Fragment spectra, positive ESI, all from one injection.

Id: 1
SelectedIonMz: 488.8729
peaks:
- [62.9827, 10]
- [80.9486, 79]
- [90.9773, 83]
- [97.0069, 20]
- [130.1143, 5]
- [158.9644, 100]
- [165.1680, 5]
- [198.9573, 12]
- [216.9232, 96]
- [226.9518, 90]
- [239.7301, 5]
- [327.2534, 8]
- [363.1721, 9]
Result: Reads as inorganic or metal-containing ion. (p = 0.80). It comes off at 840 s. Energy setting: 27.5.

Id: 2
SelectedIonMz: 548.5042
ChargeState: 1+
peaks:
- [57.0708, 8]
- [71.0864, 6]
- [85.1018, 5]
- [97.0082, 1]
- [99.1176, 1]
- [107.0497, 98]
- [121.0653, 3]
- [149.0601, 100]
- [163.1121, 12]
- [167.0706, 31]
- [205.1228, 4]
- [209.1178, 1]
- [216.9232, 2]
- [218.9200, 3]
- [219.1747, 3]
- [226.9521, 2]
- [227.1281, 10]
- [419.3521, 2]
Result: Likely Irganox 1076, CCCCCCCCCCCCCCCCCCOC(=O)CCc1cc(C(C)(C)C)c(O)c(C(C)(C)C)c1 or a close isomer (C35H62O3, [M+NH4]+). Class: Fatty Acyls. (p = 0.83). It comes off at 841 s. Energy setting: 27.5.
Peak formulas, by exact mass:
  m/z 205.1228 C13H17O2+
  m/z 167.0706 C9H11O3+
  m/z 163.1121 C11H15O+
  m/z 149.0601 C9H9O2+
  m/z 107.0497 C7H7O+
  m/z 85.1018 C6H13+
  m/z 71.0864 C5H11+
  m/z 57.0708 C4H9+
Possible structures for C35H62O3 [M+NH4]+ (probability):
  Irganox 1076, CCCCCCCCCCCCCCCCCCOC(=O)CCc1cc(C(C)(C)C)c(O)c(C(C)(C)C)c1: 83%
  other: 17%

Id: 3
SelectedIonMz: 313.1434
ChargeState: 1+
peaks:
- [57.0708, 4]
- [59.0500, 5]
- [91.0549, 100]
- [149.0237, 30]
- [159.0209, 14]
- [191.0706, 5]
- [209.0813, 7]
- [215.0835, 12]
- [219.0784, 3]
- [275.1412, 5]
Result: Likely Benzyl butyl phthalate, CCCCOC(=O)c1ccccc1C(=O)OCc1ccccc1 or a close isomer (C19H20O4, [M+H]+). Class: Benzene and substituted derivatives. (p = 0.83). It comes off at 841 s. Energy setting: 27.5.
Peak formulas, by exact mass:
  m/z 209.0813 C11H13O4+ loss of C8H8
  m/z 191.0706 C11H11O3+ loss of C8H10O
  m/z 149.0237 C8H5O3+ loss of C11H16O
  m/z 91.0549 C7H7+
  m/z 59.0500 C3H7O+
Possible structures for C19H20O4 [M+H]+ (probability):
  Benzyl butyl phthalate, CCCCOC(=O)c1ccccc1C(=O)OCc1ccccc1: 83%
  other: 17%

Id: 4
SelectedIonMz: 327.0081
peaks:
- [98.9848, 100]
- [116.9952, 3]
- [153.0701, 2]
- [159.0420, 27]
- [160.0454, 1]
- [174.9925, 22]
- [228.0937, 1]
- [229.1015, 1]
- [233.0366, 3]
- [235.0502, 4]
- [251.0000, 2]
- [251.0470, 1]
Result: Ion formula probably C9H19Cl3O4P+. It comes off at 841 s. Energy setting: 27.5.

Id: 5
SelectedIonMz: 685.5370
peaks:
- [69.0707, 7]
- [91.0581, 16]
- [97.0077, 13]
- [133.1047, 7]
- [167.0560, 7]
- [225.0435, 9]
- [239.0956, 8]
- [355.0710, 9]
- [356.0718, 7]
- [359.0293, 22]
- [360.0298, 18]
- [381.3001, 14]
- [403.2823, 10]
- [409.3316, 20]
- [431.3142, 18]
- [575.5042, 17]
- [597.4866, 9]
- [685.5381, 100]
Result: Ion formula C41H74NaO6+; adduct and structure open. This scan alone may not settle the call. It comes off at 842 s. Energy setting: 27.5.

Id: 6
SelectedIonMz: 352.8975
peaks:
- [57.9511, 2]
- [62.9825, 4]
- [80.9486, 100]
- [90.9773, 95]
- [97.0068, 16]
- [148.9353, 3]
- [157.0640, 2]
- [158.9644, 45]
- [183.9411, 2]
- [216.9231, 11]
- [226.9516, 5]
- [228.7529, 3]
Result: Reads as inorganic or metal-containing ion. (p = 0.80). It comes off at 842 s. Energy setting: 27.5.

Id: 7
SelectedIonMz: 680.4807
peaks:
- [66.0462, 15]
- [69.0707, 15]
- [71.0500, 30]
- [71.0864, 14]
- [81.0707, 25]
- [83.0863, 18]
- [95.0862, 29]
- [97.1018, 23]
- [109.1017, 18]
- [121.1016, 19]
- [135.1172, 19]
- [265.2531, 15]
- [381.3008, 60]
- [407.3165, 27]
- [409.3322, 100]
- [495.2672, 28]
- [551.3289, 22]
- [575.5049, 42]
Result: Ion formula C42H67NO4P+; adduct and structure open. This ion alone may not settle the call. (p = 0.92) The spectrum may be mixed. It comes off at 843 s. Energy setting: 27.5.
Peak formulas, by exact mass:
  m/z 551.3289 C34H48O4P+ loss of C8H19N
  m/z 495.2672 C30H40O4P+ loss of C12H27N
  m/z 265.2531 C18H33O+
  m/z 135.1172 C10H15+
  m/z 121.1016 C9H13+
  m/z 109.1017 C8H13+
  m/z 97.1018 C7H13+
  m/z 95.0862 C7H11+
  m/z 83.0863 C6H11+
  m/z 81.0707 C6H9+
  m/z 71.0864 C5H11+
  m/z 71.0500 C4H7O+
  m/z 69.0707 C5H9+

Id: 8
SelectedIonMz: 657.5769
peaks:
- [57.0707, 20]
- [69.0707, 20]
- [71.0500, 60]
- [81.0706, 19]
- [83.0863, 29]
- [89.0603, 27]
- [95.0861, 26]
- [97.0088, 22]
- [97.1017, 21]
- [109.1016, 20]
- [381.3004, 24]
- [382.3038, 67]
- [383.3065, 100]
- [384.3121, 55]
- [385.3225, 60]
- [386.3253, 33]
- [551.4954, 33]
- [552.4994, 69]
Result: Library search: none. No formula scored well. Small ions: 109.1016 C8H13+, 97.1017 C7H13+, 95.0861 C7H11+, 89.0603 C4H9O2+, 83.0863 C6H11+, 81.0706 C6H9+, 71.0500 C4H7O+, 69.0707 C5H9+, 57.0707 C4H9+. Often a marker: 89.0603 (polyethylene glycol unit); isomers are possible. It comes off at 844 s. Energy setting: 27.5.

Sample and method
Source: Homo sapiens
Acquired on: Thermo Q Exactive Orbitrap
Preparation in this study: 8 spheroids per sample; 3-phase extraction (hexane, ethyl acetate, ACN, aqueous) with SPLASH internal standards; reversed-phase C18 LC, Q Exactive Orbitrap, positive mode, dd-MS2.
Time: day 12
Strain: TERT-hWA
Method: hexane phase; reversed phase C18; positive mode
Material: Adipocyte spheroids
Treatment: adipogenic differentiation cocktail
Extract: hexane phase
Data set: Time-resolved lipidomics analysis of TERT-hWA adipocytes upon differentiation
